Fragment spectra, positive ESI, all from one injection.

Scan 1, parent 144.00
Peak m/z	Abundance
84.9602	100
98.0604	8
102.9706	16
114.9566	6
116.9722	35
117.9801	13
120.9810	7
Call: Likely inorganic or metal-containing ion. Confidence 0.80. Eluted at 1.8 min.

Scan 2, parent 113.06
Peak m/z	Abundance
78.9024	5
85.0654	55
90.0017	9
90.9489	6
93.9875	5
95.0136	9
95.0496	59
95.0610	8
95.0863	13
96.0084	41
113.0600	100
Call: Small ions: 95.0496 C6H7O+, 85.0654 C5H9O+. Eluted at 1.8 min.

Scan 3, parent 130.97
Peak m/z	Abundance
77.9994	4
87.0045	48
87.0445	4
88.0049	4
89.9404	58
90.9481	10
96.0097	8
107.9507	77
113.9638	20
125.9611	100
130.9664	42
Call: Likely inorganic or metal-containing ion. Confidence 0.80. Eluted at 1.8 min.

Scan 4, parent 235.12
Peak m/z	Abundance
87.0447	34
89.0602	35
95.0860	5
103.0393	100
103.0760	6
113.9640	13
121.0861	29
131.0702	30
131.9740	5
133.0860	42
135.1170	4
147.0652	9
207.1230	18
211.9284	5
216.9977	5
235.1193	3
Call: Small ions: 103.0760 C5H11O2+, 89.0602 C4H9O2+, 87.0447 C4H7O2+. Eluted at 1.8 min.

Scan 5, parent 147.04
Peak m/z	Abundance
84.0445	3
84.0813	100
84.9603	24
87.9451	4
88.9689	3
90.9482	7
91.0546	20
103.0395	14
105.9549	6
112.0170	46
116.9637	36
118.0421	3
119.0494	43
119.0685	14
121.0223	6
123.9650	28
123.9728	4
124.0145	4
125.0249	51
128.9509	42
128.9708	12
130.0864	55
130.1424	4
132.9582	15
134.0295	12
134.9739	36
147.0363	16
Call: Small ions: 103.0395 C4H7O3+. Eluted at 1.8 min.

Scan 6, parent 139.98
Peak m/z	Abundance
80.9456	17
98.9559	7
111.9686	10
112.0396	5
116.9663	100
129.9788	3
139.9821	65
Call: Likely inorganic or metal-containing ion. Confidence 0.80. Eluted at 1.8 min.

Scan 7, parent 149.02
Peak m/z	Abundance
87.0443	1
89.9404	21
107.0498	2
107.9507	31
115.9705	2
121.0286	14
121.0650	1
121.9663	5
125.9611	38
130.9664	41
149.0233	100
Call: Likely inorganic or metal-containing ion. Confidence 0.80. Eluted at 1.8 min.

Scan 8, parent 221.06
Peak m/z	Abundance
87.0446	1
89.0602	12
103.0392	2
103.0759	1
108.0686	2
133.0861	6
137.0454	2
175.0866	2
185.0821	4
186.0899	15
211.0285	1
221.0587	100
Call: Small ions: 103.0392 C4H7O3+, 89.0602 C4H9O2+, 87.0446 C4H7O2+. Eluted at 1.8 min.

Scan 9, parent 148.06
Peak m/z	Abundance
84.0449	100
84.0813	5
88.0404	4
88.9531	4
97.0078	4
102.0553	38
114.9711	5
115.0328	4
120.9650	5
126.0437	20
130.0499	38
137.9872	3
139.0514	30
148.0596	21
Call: Small ions: 130.0499 C5H8NO3+, 102.0553 C4H8NO2+, 84.0449 C4H6NO+. Eluted at 1.9 min.

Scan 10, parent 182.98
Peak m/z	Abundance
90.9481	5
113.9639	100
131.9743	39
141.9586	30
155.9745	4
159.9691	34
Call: Likely inorganic or metal-containing ion. Confidence 0.80. Eluted at 1.9 min.

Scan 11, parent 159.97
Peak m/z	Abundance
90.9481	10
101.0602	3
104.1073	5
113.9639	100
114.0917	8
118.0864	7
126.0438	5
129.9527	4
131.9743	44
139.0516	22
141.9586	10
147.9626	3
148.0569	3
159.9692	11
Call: Likely inorganic or metal-containing ion. Confidence 0.80. Eluted at 1.9 min.

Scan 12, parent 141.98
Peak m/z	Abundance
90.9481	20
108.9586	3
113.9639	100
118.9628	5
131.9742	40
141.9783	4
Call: Likely inorganic or metal-containing ion. Confidence 0.80. Eluted at 1.9 min.

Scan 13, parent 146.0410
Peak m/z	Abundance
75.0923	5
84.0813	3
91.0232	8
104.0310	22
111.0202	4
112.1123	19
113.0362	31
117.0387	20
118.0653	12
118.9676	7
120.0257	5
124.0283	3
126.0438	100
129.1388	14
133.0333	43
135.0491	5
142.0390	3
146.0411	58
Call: No confident match or formula. Eluted at 2.0 min.

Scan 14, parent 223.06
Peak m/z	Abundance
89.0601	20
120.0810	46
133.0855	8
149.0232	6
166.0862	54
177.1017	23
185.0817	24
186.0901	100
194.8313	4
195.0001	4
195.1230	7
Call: Small ions: 89.0601 C4H9O2+. Eluted at 2.0 min.

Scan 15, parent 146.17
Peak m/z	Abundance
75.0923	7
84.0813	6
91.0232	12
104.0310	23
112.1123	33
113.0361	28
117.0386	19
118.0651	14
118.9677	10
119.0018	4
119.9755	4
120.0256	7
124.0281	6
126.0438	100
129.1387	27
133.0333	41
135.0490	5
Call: Not annotated. Eluted at 2.0 min.

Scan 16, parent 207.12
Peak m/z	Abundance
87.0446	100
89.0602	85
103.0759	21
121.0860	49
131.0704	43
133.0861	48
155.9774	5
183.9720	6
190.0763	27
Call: Small ions: 131.0704 C6H11O3+. Eluted at 2.0 min.

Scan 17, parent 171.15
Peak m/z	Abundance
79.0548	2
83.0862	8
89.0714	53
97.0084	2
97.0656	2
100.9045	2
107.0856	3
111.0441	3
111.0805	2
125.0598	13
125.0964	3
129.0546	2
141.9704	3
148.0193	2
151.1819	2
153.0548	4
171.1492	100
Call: Small ions: 125.0964 C8H13O+, 89.0714 C3H9N2O+, 83.0862 C6H11+. Eluted at 2.0 min.

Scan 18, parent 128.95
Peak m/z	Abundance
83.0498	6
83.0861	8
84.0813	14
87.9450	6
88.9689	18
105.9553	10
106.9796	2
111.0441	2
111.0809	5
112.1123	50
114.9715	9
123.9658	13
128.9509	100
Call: Likely inorganic or metal-containing ion. A better scan would help confirm this. Confidence 0.78. Eluted at 2.0 min.

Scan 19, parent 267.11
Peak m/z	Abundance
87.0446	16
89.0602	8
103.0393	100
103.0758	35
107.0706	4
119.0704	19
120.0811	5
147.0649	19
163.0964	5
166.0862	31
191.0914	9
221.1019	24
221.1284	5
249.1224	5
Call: Small ions: 119.0704 C5H11O3+, 103.0758 C5H11O2+, 103.0393 C4H7O3+, 89.0602 C4H9O2+, 87.0446 C4H7O2+. Eluted at 2.0 min.

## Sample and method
Source: Homo sapiens
Mass spectrometer: Q Exactive
Material: feces
Method: Q Exactive
Dataset: AMG SeedGrant
Repository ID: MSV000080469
